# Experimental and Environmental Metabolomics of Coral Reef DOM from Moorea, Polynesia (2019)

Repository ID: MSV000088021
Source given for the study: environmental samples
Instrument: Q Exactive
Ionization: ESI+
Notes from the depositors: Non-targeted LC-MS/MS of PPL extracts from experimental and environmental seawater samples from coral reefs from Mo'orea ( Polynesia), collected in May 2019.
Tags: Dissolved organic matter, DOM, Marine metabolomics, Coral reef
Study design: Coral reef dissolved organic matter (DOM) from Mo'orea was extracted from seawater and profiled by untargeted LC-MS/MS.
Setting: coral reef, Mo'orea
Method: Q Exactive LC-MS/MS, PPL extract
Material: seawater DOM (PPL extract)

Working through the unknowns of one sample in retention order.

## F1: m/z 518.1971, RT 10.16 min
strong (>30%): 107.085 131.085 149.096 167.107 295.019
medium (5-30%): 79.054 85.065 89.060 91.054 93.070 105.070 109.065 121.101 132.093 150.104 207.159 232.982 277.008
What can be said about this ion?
Fragments with one fitting formula: 167.107 C10H15O2+, 149.096 C10H13O+, 131.085 C10H11+, 121.101 C9H13+, 109.065 C7H9O+, 107.085 C8H11+, 105.070 C8H9+, 93.070 C7H9+, 91.054 C7H7+, 89.060 C4H9O2+, 85.065 C5H9O+, 79.054 C6H7+.

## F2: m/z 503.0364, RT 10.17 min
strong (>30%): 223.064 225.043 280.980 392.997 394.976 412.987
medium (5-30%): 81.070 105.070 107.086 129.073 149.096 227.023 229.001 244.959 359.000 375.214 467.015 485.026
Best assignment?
Losses from the precursor: H2O to 485.026, 2 H2O to 467.015. Fragments with one fitting formula: 149.096 C10H13O+, 107.086 C8H11+, 105.070 C8H9+, 81.070 C6H9+.

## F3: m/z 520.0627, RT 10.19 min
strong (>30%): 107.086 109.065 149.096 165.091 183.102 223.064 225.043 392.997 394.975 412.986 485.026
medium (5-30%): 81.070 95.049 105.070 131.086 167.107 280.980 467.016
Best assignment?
Losses from the precursor: H2O + NH3 to 485.026. Fragments with one fitting formula: 167.107 C10H15O2+, 165.091 C10H13O2+, 149.096 C10H13O+, 131.086 C10H11+, 109.065 C7H9O+, 107.086 C8H11+, 105.070 C8H9+, 95.049 C6H7O+, 81.070 C6H9+.

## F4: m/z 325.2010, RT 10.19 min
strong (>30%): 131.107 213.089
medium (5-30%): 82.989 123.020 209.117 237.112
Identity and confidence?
Ion C18H29O5+, likely [M+H]+ of C18H28O5; structure open. This scan alone may not settle the call. (p = 0.84).
Peak assignments: m/z 131.107 C7H15O2+ | m/z 209.117 C12H17O3+ | m/z 237.112 C13H17O4+

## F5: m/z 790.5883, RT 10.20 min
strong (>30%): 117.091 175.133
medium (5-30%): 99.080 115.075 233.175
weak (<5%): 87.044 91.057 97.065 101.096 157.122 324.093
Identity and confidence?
[M+NH4]+ of C39H80O14, probably CC(O)COC(C)COC(C)COC(C)COC(C)COC(C)COC(C)COC(C)COC(C)COC(C)COC(C)COC(C)COC(C)CO. Class: Organooxygen compounds. (p = 0.76).
Peak assignments: m/z 97.065 C6H9O+ | m/z 99.080 C6H11O+ | m/z 101.096 C6H13O+ | m/z 115.075 C6H11O2+ | m/z 117.091 C6H13O2+ | m/z 175.133 C9H19O3+ | m/z 233.175 C12H25O4+ | m/z 324.093 C11H18NO10+
Ranked candidates for C39H80O14 [M+NH4]+: CC(O)COC(C)COC(C)COC(C)COC(C)COC(C)COC(C)COC(C)COC(C)COC(C)COC(C)COC(C)COC(C)CO, p=0.76 | something else, p=0.24

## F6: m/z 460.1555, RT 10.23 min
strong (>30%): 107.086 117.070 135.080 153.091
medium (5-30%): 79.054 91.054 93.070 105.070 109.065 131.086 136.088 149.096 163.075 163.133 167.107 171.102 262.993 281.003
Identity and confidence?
Fragments with one fitting formula: 171.102 C9H15O3+, 167.107 C10H15O2+, 163.133 C8H19O3+, 153.091 C9H13O2+, 149.096 C10H13O+, 135.080 C9H11O+, 131.086 C10H11+, 117.070 C9H9+, 109.065 C7H9O+, 107.086 C8H11+, 105.070 C8H9+, 93.070 C7H9+, 91.054 C7H7+, 79.054 C6H7+. Commonly read as 91.054 (benzyl or tropylium), though other structures fit. Candidate ion formulas, none certain: C18H26N3O11+ (score 0.17, explains 89%).

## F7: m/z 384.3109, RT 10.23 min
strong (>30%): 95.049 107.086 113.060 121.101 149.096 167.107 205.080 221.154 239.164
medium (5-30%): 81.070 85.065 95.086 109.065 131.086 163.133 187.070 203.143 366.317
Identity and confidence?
Ion formula probably C22H42NO4+. Another ion of the same compound would help confirm this. (p = 0.86).
Peak assignments: m/z 81.070 C6H9+ | m/z 85.065 C5H9O+ | m/z 95.049 C6H7O+ | m/z 95.086 C7H11+ | m/z 107.086 C8H11+ | m/z 109.065 C7H9O+ | m/z 113.060 C6H9O2+ | m/z 121.101 C9H13+ | m/z 131.086 C10H11+ | m/z 149.096 C10H13O+ | m/z 163.133 C8H19O3+ | m/z 167.107 C10H15O2+ | m/z 203.143 C14H19O+ | m/z 239.164 C14H23O3+

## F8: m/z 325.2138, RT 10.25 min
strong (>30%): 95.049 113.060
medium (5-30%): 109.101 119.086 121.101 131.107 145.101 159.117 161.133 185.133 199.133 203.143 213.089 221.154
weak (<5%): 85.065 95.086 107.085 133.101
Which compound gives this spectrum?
Fragments with one fitting formula: 161.133 C12H17+, 159.117 C12H15+, 145.101 C11H13+, 131.107 C7H15O2+, 121.101 C9H13+, 119.086 C9H11+, 113.060 C6H9O2+, 109.101 C8H13+, 95.049 C6H7O+. Candidate ion formulas, none certain: C15H34O5P+ (score 0.11, explains 92%).

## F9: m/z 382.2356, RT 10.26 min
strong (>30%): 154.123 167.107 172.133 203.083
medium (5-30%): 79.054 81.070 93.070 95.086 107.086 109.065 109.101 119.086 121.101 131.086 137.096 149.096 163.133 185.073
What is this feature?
Fragments with one fitting formula: 172.133 C9H18NO2+, 167.107 C10H15O2+, 163.133 C8H19O3+, 154.123 C9H16NO+, 149.096 C10H13O+, 137.096 C9H13O+, 131.086 C10H11+, 121.101 C9H13+, 119.086 C9H11+, 109.101 C8H13+, 109.065 C7H9O+, 107.086 C8H11+, 95.086 C7H11+, 93.070 C7H9+, 81.070 C6H9+, 79.054 C6H7+.

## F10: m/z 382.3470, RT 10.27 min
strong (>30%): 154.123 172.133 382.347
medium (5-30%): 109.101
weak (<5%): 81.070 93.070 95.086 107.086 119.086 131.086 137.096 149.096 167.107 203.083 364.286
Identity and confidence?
Fragments with one fitting formula: 172.133 C9H18NO2+, 167.107 C10H15O2+, 154.123 C9H16NO+, 149.096 C10H13O+, 119.086 C9H11+, 109.101 C8H13+, 107.086 C8H11+, 95.086 C7H11+.

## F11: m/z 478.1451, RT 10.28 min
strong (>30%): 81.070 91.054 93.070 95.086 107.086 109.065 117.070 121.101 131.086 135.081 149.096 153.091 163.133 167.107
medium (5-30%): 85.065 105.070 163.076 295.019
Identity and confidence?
Fragments with one fitting formula: 167.107 C10H15O2+, 163.133 C8H19O3+, 153.091 C9H13O2+, 149.096 C10H13O+, 135.081 C9H11O+, 131.086 C10H11+, 121.101 C9H13+, 117.070 C9H9+, 109.065 C7H9O+, 107.086 C8H11+, 105.070 C8H9+, 95.086 C7H11+, 93.070 C7H9+, 91.054 C7H7+, 85.065 C5H9O+, 81.070 C6H9+. Commonly read as 91.054 (benzyl or tropylium), though other structures fit. Candidate ion formulas, none certain: C21H24N3O10+ (score 0.14, explains 100%).

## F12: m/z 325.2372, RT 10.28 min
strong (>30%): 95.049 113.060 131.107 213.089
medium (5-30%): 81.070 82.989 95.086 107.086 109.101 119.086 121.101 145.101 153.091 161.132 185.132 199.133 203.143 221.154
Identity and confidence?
Ion C19H33O4+, likely [M+H]+ of C19H32O4; structure open. (p = 0.84).
Peak assignments: m/z 81.070 C6H9+ | m/z 95.049 C6H7O+ | m/z 95.086 C7H11+ | m/z 107.086 C8H11+ | m/z 109.101 C8H13+ | m/z 113.060 C6H9O2+ | m/z 119.086 C9H11+ | m/z 121.101 C9H13+ | m/z 131.107 C7H15O2+ | m/z 145.101 C11H13+ | m/z 153.091 C9H13O2+ | m/z 161.132 C12H17+ | m/z 199.133 C11H19O3+ | m/z 221.154 C14H21O2+

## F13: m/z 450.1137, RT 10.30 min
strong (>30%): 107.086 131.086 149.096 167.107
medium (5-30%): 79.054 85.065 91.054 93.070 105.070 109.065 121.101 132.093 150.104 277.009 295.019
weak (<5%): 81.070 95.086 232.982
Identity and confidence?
Fragments with one fitting formula: 167.107 C10H15O2+, 149.096 C10H13O+, 131.086 C10H11+, 121.101 C9H13+, 109.065 C7H9O+, 107.086 C8H11+, 105.070 C8H9+, 93.070 C7H9+, 91.054 C7H7+, 85.065 C5H9O+, 79.054 C6H7+. Candidate ion formulas, none certain: C15H26NNaO11P+ (score 0.18, explains 100%); C19H20N3O10+ (score 0.13, explains 98%).

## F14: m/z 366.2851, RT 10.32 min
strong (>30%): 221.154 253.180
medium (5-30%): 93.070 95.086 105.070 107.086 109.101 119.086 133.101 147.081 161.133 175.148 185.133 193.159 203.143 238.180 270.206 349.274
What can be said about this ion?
Ion formula probably C18H40NO6+. This scan alone may not settle the call. (p = 0.73).
Peak assignments: m/z 93.070 C7H9+ | m/z 95.086 C7H11+ | m/z 105.070 C8H9+ | m/z 107.086 C8H11+ | m/z 109.101 C8H13+ | m/z 119.086 C9H11+ | m/z 133.101 C10H13+ | m/z 147.081 C10H11O+ | m/z 161.133 C12H17+ | m/z 175.148 C13H19+ | m/z 185.133 C14H17+ | m/z 193.159 C13H21O+ | m/z 253.180 C15H25O3+ | m/z 270.206 C15H28NO3+

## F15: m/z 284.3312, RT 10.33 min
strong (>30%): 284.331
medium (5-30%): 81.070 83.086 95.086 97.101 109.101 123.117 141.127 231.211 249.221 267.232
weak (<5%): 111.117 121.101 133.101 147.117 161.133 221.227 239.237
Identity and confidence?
Ion formula probably C19H42N+. This scan alone may not settle the call.
